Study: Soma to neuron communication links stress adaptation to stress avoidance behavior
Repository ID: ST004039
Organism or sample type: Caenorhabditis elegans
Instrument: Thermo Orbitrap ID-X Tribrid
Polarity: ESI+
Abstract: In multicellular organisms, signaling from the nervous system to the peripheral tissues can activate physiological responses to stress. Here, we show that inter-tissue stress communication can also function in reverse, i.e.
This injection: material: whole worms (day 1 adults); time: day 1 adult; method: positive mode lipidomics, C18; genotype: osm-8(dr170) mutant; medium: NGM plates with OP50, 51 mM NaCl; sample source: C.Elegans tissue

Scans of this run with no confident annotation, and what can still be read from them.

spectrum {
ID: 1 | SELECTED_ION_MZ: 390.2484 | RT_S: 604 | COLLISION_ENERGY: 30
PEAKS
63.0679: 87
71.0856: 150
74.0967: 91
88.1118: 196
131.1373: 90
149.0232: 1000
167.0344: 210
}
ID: Small ions: 88.1118 C5H14N+, 74.0967 C4H12N+, 71.0856 C5H11+. Formula: undetermined. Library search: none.

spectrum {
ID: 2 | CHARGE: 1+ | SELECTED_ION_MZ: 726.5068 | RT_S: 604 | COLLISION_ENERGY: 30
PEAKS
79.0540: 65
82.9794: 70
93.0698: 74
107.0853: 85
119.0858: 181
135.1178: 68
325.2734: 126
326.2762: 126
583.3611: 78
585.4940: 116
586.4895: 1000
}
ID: Ion formula C40H73NO8P+; adduct and structure open.

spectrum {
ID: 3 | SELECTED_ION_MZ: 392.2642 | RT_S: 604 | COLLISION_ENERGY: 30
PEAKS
57.0699: 87 "C4H9+"
71.0855: 160 "C5H11+"
88.1122: 160 "C5H14N+"
95.0185: 49
149.0230: 1000 "C8H5O3+"
150.0262: 346
167.0344: 141 "C8H7O4+"
168.0370: 91
}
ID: Ion formula probably C19H38NO7+. This ion alone may not settle the call. The spectrum may be mixed.

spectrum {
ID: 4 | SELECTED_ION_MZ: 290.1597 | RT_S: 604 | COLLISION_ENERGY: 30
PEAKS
77.0893: 280
95.0415: 324
169.0866: 1000 "C9H13O3+"
227.1288: 335
}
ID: Ion formula probably C13H24NO6+. This scan alone may not settle the call.

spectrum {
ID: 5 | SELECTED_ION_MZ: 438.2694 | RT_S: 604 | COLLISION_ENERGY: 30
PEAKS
89.0602: 1000 "C4H9O2+"
133.0862: 740 "C6H13O3+"
163.1647: 673
239.1511: 910 "C13H21NO3+•"
}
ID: Ion formula probably C20H40NO9+. This spectrum alone may not be enough to confirm it. The spectrum may be mixed.

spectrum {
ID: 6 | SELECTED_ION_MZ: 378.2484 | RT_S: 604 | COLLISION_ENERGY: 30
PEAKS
59.0490: 964 "C3H7O+"
61.9554: 706
71.0489: 831 "C4H7O+"
97.0649: 903 "C6H9O+"
99.0441: 1000 "C5H7O2+"
113.0591: 856 "C6H9O2+"
131.0705: 727 "C6H11O3+"
}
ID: Ion formula probably C18H36NO7+. The spectrum may be mixed.

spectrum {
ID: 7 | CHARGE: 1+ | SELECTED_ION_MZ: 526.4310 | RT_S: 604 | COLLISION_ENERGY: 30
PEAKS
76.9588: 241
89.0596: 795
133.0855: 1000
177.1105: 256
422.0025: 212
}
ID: C27H60NO8+; most likely C27H56O8 as [M+NH4]+. No structure assigned.

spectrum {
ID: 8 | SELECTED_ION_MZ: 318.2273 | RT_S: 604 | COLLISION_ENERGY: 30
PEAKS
97.0649: 735 "C6H9O+"
99.0440: 1000 "C5H7O2+"
113.0598: 699 "C6H9O2+"
123.9299: 517
157.0852: 579 "C8H13O3+"
288.1260: 474
}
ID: Ion formula probably C16H32NO5+. The spectrum may be mixed.

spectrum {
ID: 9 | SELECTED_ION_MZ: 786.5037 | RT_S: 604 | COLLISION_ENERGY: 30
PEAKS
120.9662: 222
164.0086: 413 "C2H8NNaO4P+"
184.0733: 1000
185.0763: 375
186.0775: 333
187.0821: 74
339.2878: 64
623.5079: 111
645.4836: 715 "C41H66NaO4+"
646.4941: 88
693.5321: 67
715.8516: 62
743.4660: 129
786.5023: 147 "C43H74NNaO8P+ precursor"
}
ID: Ion formula probably C43H74NNaO8P+.

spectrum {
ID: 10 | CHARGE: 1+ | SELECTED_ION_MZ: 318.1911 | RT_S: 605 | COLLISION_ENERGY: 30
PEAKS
97.0645: 490 "C6H9O+"
99.0440: 1000 "C5H7O2+"
101.0594: 630 "C5H9O2+"
112.0868: 555
113.0591: 667 "C6H9O2+"
157.0862: 638 "C8H13O3+"
190.2018: 500
}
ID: Ion formula probably C15H28NO6+.

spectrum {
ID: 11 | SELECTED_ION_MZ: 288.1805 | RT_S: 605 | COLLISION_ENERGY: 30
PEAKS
71.0113: 171
88.0756: 407 "C4H10NO+"
106.0859: 1000 "C4H12NO2+"
227.2008: 223
}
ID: Ion formula C14H26NO5+; adduct and structure open. This scan alone may not settle the call. The spectrum may be mixed.

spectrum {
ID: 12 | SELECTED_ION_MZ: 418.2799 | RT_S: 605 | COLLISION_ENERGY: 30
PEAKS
67.9916: 766
76.8888: 953
88.1122: 1000 "C5H14N+"
99.0441: 981 "C5H7O2+"
}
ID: Ion formula probably C21H40NO7+. The spectrum may be mixed.

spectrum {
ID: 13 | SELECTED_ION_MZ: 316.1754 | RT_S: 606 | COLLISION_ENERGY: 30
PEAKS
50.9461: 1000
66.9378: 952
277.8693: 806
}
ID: Ion formula probably C15H26NO6+. This scan alone may not settle the call. Some main peaks are unassigned, so the spectrum may be mixed. The spectrum may be mixed.

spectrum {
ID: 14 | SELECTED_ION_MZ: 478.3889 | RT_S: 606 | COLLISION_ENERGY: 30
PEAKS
88.1117: 1000 "C5H14N+"
97.0646: 228 "C6H9O+"
111.0798: 196 "C7H11O+"
416.3364: 197
}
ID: Ion formula probably C29H52NO4+. Class: Steroids and steroid derivatives. The spectrum may be mixed.

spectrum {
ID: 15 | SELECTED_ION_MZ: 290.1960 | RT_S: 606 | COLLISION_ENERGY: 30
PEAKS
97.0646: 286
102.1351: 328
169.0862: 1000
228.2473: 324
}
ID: Ion formula probably C14H28NO5+. This scan alone may not settle the call. Some main peaks are unassigned, so the spectrum may be mixed. The spectrum may be mixed.

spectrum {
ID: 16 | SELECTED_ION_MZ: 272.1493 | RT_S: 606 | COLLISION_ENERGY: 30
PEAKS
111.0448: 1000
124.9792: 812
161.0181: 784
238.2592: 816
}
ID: Ion formula probably C13H22NO5+. This scan alone may not settle the call. Some main peaks are unassigned, so the spectrum may be mixed.

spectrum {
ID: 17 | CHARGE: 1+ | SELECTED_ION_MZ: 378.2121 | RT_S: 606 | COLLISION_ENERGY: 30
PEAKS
74.0962: 692
76.0980: 593
85.0645: 762 "C5H9O+"
97.0646: 940 "C6H9O+"
99.0442: 1000 "C5H7O2+"
101.0594: 733 "C5H9O2+"
133.0254: 592
262.9854: 699
}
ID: Ion formula C17H32NO8+; adduct and structure open. This scan alone may not settle the call.

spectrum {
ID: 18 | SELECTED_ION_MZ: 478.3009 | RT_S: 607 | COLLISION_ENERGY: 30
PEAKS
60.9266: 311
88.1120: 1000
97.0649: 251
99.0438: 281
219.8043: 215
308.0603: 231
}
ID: Small ions: 99.0438 C5H7O2+, 97.0649 C6H9O+, 88.1120 C5H14N+. Formula: undetermined. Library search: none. The spectrum may be mixed.

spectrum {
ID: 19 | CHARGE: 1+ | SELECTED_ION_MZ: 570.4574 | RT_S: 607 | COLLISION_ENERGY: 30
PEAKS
89.0596: 725 "C4H9O2+"
133.0859: 1000 "C6H13O3+"
148.8115: 261
177.1115: 272 "C8H17O4+"
324.0667: 312
406.1399: 467
408.1587: 277
}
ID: C29H64NO9+; most likely C29H60O9 as [M+NH4]+. No structure assigned. This scan alone may not settle the call.
Ranked candidates for C29H60O9 [M+NH4]+: CCCCCCCCCCCCCOCCOCCOCCOCCOCCOCCOCCOCCO 29%; CC(C)CCCCCCCCCCOCCOCCOCCOCCOCCOCCOCCOCCO 4%; CCCCCCCCCCCCOCC(C)OCCOCCOCCOCCOCCOCCOCCO 3%; none of these 64%

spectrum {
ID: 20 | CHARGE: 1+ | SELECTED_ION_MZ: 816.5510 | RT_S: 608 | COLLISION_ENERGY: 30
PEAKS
86.0963: 193 "C5H12N+"
114.1024: 24
146.9817: 567 "C2H5NaO4P+"
184.0734: 146
327.2885: 74 "C20H39O3+"
487.2199: 40
611.5051: 99
633.4850: 1000
634.4924: 120 "C36H70NNaO4P+"
757.4815: 309
816.5541: 169 "C45H80NNaO8P+ precursor"
}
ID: C45H80NNaO8P+; most likely C45H80NO8P as [M+Na]+. No structure assigned. Class: Glycerophospholipids.

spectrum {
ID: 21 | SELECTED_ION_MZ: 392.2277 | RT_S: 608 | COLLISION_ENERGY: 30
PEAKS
57.0699: 79 "C4H9+"
63.0615: 51
71.0855: 161 "C5H11+"
80.9574: 51
88.1118: 67
97.0655: 50 "C6H9O+"
99.0438: 57 "C5H7O2+"
101.0597: 67 "C5H9O2+"
149.0231: 1000 "C8H5O3+"
150.0261: 296
167.0334: 102 "C8H7O4+"
196.2039: 53
294.9302: 48
324.9673: 50
}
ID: Ion formula probably C18H34NO8+. This spectrum alone may not be enough to confirm it. The spectrum may be mixed.

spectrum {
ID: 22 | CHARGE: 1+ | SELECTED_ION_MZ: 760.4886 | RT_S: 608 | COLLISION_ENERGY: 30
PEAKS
100.9690: 226
106.8466: 258
164.0084: 889 "C2H8NNaO4P+"
215.9975: 245
262.8366: 311
271.7194: 292
322.3036: 255
589.5181: 297 "C38H69O4+"
597.4886: 418
619.4707: 1000
726.6578: 311
}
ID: A weak lead: PE 36:5, C41H72NO8P, [M+Na]+.

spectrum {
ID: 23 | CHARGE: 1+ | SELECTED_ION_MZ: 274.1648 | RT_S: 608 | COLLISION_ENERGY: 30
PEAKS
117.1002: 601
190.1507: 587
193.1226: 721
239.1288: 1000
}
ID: Ion formula probably C13H24NO5+. This scan alone may not settle the call.

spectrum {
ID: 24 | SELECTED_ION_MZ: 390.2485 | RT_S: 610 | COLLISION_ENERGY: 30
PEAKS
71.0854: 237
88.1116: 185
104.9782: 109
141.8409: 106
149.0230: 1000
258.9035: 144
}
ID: Small ions: 88.1116 C5H14N+, 71.0854 C5H11+. Formula: undetermined. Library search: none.

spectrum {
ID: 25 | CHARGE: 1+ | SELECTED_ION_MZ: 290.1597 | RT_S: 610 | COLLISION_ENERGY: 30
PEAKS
67.0162: 364
74.0997: 406
167.1073: 375 "C10H15O2+"
169.0862: 1000 "C9H13O3+"
227.1286: 561
}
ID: Ion formula probably C13H24NO6+. This scan alone may not settle the call.

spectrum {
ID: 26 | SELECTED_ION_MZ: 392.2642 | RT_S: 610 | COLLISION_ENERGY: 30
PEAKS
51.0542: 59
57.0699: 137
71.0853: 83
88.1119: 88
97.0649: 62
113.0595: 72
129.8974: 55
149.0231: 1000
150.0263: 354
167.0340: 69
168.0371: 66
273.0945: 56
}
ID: Small ions: 113.0595 C6H9O2+, 97.0649 C6H9O+, 88.1119 C5H14N+, 71.0853 C5H11+, 57.0699 C4H9+. Formula: undetermined. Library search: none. The spectrum may be mixed.

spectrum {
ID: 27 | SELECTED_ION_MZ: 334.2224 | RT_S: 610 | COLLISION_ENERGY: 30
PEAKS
87.9853: 514
97.0648: 1000 "C6H9O+"
101.0589: 581 "C5H9O2+"
113.0596: 827 "C6H9O2+"
115.0754: 757 "C6H11O2+"
124.1451: 505
296.1008: 509
}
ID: Ion formula probably C16H32NO6+. The spectrum may be mixed.

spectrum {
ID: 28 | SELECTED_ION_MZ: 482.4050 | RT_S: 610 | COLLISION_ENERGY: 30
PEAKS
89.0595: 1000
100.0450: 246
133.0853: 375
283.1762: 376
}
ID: C25H56NO7+; most likely C25H52O7 as [M+NH4]+. No structure assigned. Class: Organooxygen compounds. This scan alone may not settle the call.
Ranked candidates for C25H52O7 [M+NH4]+: CCCCCCCCCCCCCOCCOCCOCCOCCOCCOCCO 30%; CCCCCCCCCCCC(C)OCCOCCOCCOCCOCCOCCO (in silico) 4%; CC(C)CCCCCCCCCCOCCOCCOCCOCCOCCOCCO 3%; none of these 63%

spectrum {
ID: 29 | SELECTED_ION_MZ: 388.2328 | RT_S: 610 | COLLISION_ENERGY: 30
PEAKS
88.1121: 1000 "C5H14N+"
218.0432: 279
276.8332: 248
313.3248: 313
}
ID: Ion formula probably C19H34NO7+. This ion alone may not settle the call. The spectrum may be mixed.
